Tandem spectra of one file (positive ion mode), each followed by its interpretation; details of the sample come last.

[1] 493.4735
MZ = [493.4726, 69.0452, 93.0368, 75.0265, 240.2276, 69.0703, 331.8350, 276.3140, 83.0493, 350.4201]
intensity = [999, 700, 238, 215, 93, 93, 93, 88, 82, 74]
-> Low-mass fragments fit 83.0493 C5H7O+, 69.0703 C5H9+, 69.0452 C3H5N2+. Elutes at 1092 s. Energy setting: 30.

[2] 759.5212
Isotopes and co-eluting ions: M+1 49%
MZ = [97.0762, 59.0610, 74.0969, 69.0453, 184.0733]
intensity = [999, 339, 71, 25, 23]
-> Low-mass fragments fit 97.0762 C5H9N2+, 74.0969 C4H12N+. Elutes at 1091 s. Energy setting: 30.

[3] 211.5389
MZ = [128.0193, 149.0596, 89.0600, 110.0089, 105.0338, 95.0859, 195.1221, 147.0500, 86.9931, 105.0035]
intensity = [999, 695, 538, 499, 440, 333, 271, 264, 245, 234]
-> No annotation. The spectrum may be mixed. Elutes at 1093 s. Energy setting: 30.

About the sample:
Acquired on: Thermo Q Exactive HF-X Orbitrap
This injection: run type: pooled QC; method: reversed phase C30, polarity switching; sec fraction: QC Pool; material: Blood (plasma); chromatography: Reversed phase; Thermo Accucore C30 (150 x 2.1 mm, 2.6 µm)
Study: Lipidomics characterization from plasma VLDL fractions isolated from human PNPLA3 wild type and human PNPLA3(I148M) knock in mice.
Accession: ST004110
